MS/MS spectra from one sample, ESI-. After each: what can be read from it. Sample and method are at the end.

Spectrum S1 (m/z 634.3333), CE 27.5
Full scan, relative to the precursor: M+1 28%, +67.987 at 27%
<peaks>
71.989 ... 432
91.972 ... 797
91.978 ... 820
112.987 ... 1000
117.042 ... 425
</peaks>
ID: Tentative composition C30H53NO11P-. Another ion of the same compound would help confirm this. Some main peaks are unassigned, so the spectrum may be mixed. Elutes at 3.3 min.

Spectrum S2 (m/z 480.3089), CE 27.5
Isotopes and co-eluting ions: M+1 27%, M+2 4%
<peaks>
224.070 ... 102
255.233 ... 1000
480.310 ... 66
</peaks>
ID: Fragments: 255.233 C16H31O2-, 224.070 C7H15NO5P-. Ion C23H47NO7P-, likely [M-H]- of C23H48NO7P; structure open. Likely class: Glycerophospholipids. Elutes at 3.4 min.
Candidates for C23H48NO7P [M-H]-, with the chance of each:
- CCCCCCCCCCCCCCCC(=O)OCC(O)COP(=O)(O)OCCN(C)C: 30%
- other: 70%

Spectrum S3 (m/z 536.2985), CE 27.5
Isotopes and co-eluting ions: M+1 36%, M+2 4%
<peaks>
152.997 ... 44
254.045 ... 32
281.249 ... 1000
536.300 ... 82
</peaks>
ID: Fragments: 281.249 C18H33O2-, 152.997 C3H6O5P-. [M-H]- of C25H48NO9P; a weak lead is CCCCCCCCC=CCCCCCCCC(=O)OCC(O)COP(=O)(O)OCC(N)C(=O)OC or something close to it. Likely class: Glycerophospholipids. Elutes at 3.4 min.
Candidates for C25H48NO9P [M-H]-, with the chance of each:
- CCCCCCCCC=CCCCCCCCC(=O)OCC(O)COP(=O)(O)OCC(N)C(=O)OC: 35%
- CCCCCCCCC=CCCCCCCCC(=O)OC(COC)COP(=O)(O)OCC(N)C(=O)O: 8%
- CCCCCCCCC=CCCCCCCCC(=O)OCC(COC)OP(=O)(O)OCC(N)C(=O)O: 7%
- CCCCCCCCC=CCCCCCCCC(=O)OCC(COP(=O)(O)OCC(N)C(=O)O)OC: 5%
- other: 45%

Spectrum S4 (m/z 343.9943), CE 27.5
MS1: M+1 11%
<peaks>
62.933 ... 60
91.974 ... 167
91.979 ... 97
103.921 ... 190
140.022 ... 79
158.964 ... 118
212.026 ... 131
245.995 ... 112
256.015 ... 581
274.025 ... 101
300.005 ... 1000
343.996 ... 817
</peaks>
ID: Precursor loses CO2 to 300.005. Elutes at 3.5 min.

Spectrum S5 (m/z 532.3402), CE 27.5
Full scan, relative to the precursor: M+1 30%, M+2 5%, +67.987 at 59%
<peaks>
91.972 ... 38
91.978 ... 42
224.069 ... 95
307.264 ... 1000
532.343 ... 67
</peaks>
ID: Ion C27H51NO7P-, likely [M-H]- of C27H52NO7P; structure open. Likely class: Glycerophospholipids. Elutes at 3.6 min.
Candidates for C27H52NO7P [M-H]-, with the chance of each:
- CCCCCC=CCC=CCCCCCCCCCC(=O)OCC(O)COP(=O)(O)OCCN(C)C (in silico): 20%
- other: 80%

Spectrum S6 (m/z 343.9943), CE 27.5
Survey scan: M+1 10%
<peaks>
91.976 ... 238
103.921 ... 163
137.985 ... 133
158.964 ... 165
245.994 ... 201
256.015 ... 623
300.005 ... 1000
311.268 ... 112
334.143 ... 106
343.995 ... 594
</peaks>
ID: Tentative formulas, best first: C8H12NO10P2- 0.54. If right, neutral C8H13NO10P2, [M-H]-. Under C8H12NO10P2-: fragment formulas: 300.005 C7H12NO8P2-, 256.015 C6H12NO6P2-, 245.994 C4H10NO7P2-. Precursor loses CO2 to 300.005. Elutes at 3.9 min.

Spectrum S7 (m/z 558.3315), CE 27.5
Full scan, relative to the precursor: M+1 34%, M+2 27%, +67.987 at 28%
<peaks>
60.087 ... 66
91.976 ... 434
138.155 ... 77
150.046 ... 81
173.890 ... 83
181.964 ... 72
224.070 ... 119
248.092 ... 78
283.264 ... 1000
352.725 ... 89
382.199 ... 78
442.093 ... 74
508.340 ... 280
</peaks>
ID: Likely the lipid LPC 18:0 (C26H54NO7P, [M+Cl]-). A better scan would help confirm this. Elutes at 4.1 min.

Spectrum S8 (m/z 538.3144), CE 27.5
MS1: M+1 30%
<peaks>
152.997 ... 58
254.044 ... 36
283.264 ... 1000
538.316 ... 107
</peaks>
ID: Ion C25H49NO9P-, likely [M-H]- of C25H50NO9P; structure open. Likely class: Glycerophospholipids. Elutes at 4.1 min.
Candidates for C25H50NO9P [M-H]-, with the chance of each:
- CCCCCCCCCCCCCCCCCC(=O)OCC(O)COP(=O)(O)OCC(N)C(=O)OC: 22%
- CCCCCCCCCCCCCCCCCC(=O)OCC(COP(=O)(O)OCC(N)C(=O)O)OC: 5%
- other: 73%

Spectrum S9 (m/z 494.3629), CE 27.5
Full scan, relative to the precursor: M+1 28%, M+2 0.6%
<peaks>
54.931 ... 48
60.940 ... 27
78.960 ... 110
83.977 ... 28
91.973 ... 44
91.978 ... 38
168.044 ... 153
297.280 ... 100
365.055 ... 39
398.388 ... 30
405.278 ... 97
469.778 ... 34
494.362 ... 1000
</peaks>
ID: Fragments: 168.044 C4H11NO4P-, 78.960 O3P-. Tentative composition C25H53NO6P-. Elutes at 4.4 min.
Candidates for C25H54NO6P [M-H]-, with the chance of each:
- CCCCCCCCCCCCCCCCCCOCC(O)COP(=O)(O)OCCN(C)C: 16%
- other: 84%

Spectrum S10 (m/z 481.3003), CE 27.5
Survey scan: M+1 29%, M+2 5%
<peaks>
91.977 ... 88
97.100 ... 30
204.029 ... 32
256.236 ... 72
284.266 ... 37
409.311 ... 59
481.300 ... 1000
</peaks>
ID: Tentative composition C27H45O5S-. Another ion of the same compound would help confirm this. Elutes at 4.4 min.

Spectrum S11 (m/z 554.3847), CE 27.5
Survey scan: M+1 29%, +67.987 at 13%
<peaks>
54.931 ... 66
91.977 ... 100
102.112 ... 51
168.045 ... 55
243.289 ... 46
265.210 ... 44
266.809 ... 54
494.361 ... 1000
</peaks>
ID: Tentatively the lipid LPC O-18:0 (C26H56NO6P, [M+HCOO]-). A better scan would help confirm this. Elutes at 4.5 min.

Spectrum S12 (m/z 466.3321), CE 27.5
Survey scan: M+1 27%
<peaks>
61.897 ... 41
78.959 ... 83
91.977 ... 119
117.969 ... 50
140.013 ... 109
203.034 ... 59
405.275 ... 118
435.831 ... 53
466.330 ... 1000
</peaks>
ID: Tentative composition C23H49NO6P-. A better scan would help confirm this. Elutes at 4.5 min.

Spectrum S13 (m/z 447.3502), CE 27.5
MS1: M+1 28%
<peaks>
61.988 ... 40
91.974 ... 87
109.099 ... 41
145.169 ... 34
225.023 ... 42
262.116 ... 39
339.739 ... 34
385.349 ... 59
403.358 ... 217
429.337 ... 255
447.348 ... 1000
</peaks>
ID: Composition C28H47O4-; not identified further. A better scan would help confirm this. Elutes at 4.5 min.

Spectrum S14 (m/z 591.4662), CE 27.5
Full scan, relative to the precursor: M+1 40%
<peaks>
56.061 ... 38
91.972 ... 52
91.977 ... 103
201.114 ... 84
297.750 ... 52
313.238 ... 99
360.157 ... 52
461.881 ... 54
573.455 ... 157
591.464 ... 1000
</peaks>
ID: Tentative composition C36H63O6-. A better scan would help confirm this. Elutes at 4.6 min.

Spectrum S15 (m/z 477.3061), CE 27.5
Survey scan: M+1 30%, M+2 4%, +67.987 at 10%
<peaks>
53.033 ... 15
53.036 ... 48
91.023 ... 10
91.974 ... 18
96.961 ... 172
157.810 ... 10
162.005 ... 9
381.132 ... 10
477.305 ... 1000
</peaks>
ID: Tentative composition C28H45O4S-. Likely class: Steroids and steroid derivatives. Elutes at 4.7 min.
Candidates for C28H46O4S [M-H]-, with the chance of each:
- 24-methylene-cholesterol sulfate, C=C(CCC(C)C1CCC2C3CC=C4CC(OS(=O)(=O)O)CCC4(C)C3CCC12C)C(C)C: 28%
- C=CC(C)CCCC(C)C1CCC2C3CC=C4CC(OS(=O)(=O)O)CCC4(C)C3CCC12C: 6%
- other: 66%

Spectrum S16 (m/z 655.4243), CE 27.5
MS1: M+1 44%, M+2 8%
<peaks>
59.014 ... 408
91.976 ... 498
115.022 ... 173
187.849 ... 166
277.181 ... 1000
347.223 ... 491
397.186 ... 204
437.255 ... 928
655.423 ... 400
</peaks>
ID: [M-H]- of C39H60O8; a weak lead is CC(C)(C)c1cc(CCC(=O)OCC(CO)(CO)COC(=O)CCc2cc(C(C)(C)C)c(O)c(C(C)(C)C)c2)cc(C(C)(C)C)c1O or something close to it. Likely class: Benzene and substituted derivatives. Elutes at 4.7 min.
Candidates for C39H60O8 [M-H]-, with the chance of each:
- CC(C)(C)c1cc(CCC(=O)OCC(CO)(CO)COC(=O)CCc2cc(C(C)(C)C)c(O)c(C(C)(C)C)c2)cc(C(C)(C)C)c1O: 41%
- other: 59%

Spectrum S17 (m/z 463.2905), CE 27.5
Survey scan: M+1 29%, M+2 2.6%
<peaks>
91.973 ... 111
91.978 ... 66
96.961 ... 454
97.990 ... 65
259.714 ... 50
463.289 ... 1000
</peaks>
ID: Tentative composition C27H43O4S-. A better scan would help confirm this. Elutes at 4.7 min.
Candidates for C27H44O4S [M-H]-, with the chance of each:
- Vitamin D3 sulfoconjugate, C=C1CCC(OS(=O)(=O)O)CC1=CC=C1CCCC2(C)C1CCC2C(C)CCCC(C)C: 22%
- cholesta-5,7-dien-3beta-ol 3-sulfate, CC(C)CCCC(C)C1CCC2C3=CC=C4CC(OS(=O)(=O)O)CCC4(C)C3CCC21C: 7%
- CC(C)=CCCC(C)C1CCC2C3CC=C4CC(OS(=O)(=O)O)CCC4(C)C3CCC12C: 3%
- CC(C)CCCC(C)C1CCC2C3=C(CCC21C)C1(C)CCC(OS(=O)(=O)O)CC1C=C3: 3%
- other: 65%

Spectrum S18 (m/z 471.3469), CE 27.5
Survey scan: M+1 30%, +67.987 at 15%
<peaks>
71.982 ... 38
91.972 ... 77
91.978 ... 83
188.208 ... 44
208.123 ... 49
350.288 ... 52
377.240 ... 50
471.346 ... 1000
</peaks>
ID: Tentative composition C28H48NaO4-. Another ion of the same compound would help confirm this. Elutes at 4.8 min.

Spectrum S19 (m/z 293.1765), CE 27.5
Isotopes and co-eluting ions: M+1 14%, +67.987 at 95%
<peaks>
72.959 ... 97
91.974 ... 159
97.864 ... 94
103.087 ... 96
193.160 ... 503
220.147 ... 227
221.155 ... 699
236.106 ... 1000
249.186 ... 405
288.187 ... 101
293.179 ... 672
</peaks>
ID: Fragment formulas: 249.186 C16H25O2-, 221.155 C14H21O2-, 193.160 C13H21O-. [M-H]- of C17H26O4; probably CC(C)(C)C1=CC(O)(CCC(=O)O)C=C(C(C)(C)C)C1=O or a near isomer. Elutes at 4.8 min.
Candidates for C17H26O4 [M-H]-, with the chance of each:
- CC(C)(C)C1=CC(O)(CCC(=O)O)C=C(C(C)(C)C)C1=O: 43%
- other: 57%

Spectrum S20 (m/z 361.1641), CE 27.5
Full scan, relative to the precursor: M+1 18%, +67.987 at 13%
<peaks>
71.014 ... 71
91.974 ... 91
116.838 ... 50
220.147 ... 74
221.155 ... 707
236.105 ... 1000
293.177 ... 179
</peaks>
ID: Ion C18H26NaO6-, likely [M-H+HCOONa]- of C17H26O4; structure open. Another ion of the same compound would help confirm this. Elutes at 4.8 min.

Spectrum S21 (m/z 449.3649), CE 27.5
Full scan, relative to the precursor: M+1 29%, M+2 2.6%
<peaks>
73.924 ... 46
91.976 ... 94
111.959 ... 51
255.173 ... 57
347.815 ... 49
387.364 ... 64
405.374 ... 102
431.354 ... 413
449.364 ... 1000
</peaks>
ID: Fragments: 431.354 C28H47O3-, 405.374 C27H49O2-. Tentatively the lipid FA 28:3;O2 (C28H50O4, [M-H]-). Elutes at 4.9 min.

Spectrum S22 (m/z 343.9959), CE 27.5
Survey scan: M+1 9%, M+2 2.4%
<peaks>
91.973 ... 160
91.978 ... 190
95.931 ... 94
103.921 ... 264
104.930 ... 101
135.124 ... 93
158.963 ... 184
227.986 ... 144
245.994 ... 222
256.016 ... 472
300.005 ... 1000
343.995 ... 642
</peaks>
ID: Tentative formulas, best first: C7H11N3O9PS- 0.36. Elutes at 5.0 min.

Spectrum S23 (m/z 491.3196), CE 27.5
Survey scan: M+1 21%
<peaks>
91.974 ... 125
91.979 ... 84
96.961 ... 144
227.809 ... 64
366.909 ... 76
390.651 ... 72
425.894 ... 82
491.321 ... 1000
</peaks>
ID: Tentative composition C29H47O4S-. A better scan would help confirm this. Elutes at 5.1 min.

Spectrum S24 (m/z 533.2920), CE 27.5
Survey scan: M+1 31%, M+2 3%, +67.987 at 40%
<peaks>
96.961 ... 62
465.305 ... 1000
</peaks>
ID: [M-H+HCOONa]- of C27H46O4S; probably cholesterol sulfate, CC(C)CCCC(C)C1CCC2C3CC=C4CC(OS(=O)(=O)O)CCC4(C)C3CCC12C or a near isomer. Likely class: Steroids and steroid derivatives. Another ion of the same compound would help confirm this. Elutes at 5.1 min.

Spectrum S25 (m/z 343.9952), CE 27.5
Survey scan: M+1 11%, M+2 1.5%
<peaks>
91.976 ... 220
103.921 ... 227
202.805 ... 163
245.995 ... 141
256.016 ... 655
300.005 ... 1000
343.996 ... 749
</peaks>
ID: Tentative formulas, best first: C8H12NO10P2- 0.15. Precursor loses CO2 to 300.005. Elutes at 5.3 min.

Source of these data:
Organism: Mus musculus
Instrument: Thermo Q Exactive Orbitrap
Sample: treatment: dimethyl fumarate; medium: high-fat diet; material: blood plasma; sample source: Plasma; chromatography: Reversed phase; Thermo Acclaim C30 (150 x 2.1mm,3um); diet: HFD
Dataset: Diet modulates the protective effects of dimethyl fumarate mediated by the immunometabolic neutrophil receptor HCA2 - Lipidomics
